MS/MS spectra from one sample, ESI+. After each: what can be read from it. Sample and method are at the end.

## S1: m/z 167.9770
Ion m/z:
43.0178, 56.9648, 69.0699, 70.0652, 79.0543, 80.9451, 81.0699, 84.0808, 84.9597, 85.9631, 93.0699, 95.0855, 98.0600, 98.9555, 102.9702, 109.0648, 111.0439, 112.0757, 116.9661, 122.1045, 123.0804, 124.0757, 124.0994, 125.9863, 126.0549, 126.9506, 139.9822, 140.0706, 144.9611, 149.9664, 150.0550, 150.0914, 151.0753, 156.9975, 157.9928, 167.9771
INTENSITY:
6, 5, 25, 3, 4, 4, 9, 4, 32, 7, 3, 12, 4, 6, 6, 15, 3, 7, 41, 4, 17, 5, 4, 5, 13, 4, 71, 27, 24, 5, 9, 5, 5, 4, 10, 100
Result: Mass differences fit CO to 139.9822. Retention 3.7 min.

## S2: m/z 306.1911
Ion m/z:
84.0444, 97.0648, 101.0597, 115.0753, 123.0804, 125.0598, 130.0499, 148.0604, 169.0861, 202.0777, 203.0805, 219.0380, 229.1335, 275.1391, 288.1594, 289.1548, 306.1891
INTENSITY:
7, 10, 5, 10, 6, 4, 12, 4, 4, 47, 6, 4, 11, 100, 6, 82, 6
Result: Ion formula probably C14H28NO6+. The call may need more than this one scan. Retention 3.7 min.

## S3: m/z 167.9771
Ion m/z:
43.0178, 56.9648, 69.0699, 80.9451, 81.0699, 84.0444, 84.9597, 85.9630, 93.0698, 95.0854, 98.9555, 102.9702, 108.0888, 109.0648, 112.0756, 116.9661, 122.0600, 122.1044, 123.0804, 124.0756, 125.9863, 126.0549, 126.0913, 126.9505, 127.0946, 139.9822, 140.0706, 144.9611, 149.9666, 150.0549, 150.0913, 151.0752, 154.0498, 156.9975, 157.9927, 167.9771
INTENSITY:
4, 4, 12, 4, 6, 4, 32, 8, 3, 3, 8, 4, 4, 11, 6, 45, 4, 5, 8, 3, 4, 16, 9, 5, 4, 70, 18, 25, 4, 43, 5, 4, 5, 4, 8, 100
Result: Mass differences fit CO to 139.9822. Retention 3.5 min.

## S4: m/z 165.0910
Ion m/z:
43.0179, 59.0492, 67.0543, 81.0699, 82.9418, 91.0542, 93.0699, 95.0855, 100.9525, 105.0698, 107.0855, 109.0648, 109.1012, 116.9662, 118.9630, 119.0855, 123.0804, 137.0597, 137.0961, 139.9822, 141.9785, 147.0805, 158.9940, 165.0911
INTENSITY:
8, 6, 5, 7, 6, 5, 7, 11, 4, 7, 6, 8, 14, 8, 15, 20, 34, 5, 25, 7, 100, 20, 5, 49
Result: Mass differences fit H2O to 147.0805, CH2O2 to 119.0855. The ion is C10H13O2+. (p = 1.00). Retention 3.2 min.

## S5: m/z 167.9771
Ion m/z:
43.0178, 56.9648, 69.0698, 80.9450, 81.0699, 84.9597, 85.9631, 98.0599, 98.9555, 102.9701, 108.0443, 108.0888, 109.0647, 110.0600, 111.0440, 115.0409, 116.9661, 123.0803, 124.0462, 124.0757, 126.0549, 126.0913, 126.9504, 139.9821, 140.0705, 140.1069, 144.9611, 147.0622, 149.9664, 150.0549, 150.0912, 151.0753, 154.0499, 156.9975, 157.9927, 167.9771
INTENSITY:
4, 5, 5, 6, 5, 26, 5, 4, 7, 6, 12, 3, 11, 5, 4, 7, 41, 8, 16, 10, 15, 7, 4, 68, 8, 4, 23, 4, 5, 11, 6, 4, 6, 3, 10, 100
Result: Mass differences fit CO to 139.9821. Retention 3.4 min.

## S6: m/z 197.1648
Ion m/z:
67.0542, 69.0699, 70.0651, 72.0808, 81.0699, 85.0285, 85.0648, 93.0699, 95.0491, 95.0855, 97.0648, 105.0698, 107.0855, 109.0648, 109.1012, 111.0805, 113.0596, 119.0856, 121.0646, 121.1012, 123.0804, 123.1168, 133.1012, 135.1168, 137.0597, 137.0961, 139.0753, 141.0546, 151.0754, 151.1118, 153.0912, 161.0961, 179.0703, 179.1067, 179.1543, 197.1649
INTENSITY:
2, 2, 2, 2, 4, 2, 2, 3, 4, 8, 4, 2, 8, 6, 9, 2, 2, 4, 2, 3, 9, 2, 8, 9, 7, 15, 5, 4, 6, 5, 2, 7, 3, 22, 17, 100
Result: Mass differences fit H2O to 179.1543. Ion formula probably C11H21N2O+. (p = 0.65). Retention 3.3 min.

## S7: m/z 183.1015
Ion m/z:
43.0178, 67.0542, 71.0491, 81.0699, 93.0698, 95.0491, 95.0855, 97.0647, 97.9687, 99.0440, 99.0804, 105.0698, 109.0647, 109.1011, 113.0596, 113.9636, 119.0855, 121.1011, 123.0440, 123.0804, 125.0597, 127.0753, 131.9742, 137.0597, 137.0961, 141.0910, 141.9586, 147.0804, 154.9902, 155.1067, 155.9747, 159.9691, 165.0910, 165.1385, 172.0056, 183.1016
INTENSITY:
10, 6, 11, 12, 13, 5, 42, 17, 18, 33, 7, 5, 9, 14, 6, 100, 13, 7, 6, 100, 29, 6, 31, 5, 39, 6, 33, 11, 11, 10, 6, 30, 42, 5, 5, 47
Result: Mass differences fit H2O to 165.0910, 2 H2O to 147.0804, CH2O2 + H2O to 119.0855, C2H2O3 to 109.1011. Likely formula C10H14O3 ([M+H]+, ion C10H15O3+). (p = 0.77). Retention 3.2 min.

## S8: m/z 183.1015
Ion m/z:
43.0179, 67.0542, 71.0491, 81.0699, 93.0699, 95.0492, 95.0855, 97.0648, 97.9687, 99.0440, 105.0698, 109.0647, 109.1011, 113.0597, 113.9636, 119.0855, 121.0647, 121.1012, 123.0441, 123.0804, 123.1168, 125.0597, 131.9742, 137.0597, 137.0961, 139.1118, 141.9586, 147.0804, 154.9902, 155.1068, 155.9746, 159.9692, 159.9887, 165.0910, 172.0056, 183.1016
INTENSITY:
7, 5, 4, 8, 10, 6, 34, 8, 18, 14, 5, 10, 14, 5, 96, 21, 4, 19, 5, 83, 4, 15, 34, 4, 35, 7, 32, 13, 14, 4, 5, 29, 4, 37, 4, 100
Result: Mass differences fit H2O to 165.0910, 2 H2O to 147.0804, CH2O2 + H2O to 119.0855, C2H2O3 to 109.1011. Likely formula C10H14O3 ([M+H]+, ion C10H15O3+). (p = 0.78). Retention 3.7 min.

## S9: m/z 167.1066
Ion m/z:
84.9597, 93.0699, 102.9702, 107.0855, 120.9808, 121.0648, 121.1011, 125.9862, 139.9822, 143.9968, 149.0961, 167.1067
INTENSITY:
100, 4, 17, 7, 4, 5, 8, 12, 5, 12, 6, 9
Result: Ion formula probably C10H15O2+. Some main peaks are unassigned, so the spectrum may be mixed. Retention 3.5 min.

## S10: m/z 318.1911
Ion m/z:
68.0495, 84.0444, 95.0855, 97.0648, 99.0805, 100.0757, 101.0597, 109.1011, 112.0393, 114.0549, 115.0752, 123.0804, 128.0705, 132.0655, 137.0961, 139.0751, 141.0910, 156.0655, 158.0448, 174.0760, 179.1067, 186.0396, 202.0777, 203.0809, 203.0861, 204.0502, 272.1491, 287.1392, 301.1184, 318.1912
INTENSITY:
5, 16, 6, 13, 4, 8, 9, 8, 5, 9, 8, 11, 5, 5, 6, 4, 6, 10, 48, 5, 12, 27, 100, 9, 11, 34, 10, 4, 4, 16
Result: Ion formula probably C15H28NO6+. The call may need more than this one scan. Retention 3.6 min.

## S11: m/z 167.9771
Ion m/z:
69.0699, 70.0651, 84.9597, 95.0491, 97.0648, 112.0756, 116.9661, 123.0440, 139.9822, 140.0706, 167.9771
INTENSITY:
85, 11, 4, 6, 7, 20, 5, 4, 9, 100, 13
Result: Not annotated. Retention 3.6 min.

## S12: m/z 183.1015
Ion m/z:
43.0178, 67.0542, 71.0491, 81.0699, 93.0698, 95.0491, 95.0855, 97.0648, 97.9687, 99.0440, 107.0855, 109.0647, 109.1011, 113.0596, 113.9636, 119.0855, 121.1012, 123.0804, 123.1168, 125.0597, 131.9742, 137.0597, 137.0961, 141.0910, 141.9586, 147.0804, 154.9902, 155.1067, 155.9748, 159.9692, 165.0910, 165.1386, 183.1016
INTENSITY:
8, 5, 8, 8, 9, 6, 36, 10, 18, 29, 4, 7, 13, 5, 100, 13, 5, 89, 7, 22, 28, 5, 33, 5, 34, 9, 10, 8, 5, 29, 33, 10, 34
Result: Mass differences fit H2O to 165.0910, CH2O2 + H2O to 119.0855, C2H2O3 to 109.1011. Likely formula C10H14O3 ([M+H]+, ion C10H15O3+). (p = 0.78). Retention 3.4 min.

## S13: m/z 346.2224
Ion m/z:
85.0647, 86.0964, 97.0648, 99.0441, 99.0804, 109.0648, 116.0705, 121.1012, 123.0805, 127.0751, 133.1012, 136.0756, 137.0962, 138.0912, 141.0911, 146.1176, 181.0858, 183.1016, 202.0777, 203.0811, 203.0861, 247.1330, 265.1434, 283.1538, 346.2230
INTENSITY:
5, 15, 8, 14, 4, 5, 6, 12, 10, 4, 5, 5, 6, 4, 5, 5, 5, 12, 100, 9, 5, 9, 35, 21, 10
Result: Likely formula C17H28O6 ([M+NH4]+, ion C17H32NO6+). A better scan would help confirm this. (p = 0.89). Retention 3.5 min.

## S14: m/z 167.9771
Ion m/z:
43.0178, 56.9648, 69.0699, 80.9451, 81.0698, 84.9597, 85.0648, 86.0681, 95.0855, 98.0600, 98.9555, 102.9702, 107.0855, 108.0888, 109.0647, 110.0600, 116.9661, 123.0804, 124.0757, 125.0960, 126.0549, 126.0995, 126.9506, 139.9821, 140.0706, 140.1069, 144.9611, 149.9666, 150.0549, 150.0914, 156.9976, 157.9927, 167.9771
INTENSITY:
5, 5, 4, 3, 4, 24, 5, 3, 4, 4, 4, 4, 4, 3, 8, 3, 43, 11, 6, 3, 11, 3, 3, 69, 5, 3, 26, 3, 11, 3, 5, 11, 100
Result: Mass differences fit CO to 139.9821. Retention 3.2 min.

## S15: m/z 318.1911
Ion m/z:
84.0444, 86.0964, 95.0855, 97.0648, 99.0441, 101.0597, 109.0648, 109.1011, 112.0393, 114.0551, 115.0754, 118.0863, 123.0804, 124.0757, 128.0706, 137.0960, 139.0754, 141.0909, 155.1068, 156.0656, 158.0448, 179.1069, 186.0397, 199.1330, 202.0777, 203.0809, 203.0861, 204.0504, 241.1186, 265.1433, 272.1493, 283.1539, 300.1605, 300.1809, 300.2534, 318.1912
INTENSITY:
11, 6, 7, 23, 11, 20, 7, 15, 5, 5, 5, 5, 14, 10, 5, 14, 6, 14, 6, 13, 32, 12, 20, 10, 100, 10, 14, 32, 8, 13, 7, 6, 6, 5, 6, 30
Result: Ion formula probably C15H28NO6+. The call may need more than this one scan. (p = 0.73). Retention 3.7 min.

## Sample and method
Source given for the study: environmental samples
Preparation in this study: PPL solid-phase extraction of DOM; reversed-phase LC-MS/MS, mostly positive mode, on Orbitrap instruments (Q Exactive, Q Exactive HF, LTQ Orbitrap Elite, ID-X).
Sample: method: laboratory 19; extract: PPL solid-phase extraction; material: algae extract
Data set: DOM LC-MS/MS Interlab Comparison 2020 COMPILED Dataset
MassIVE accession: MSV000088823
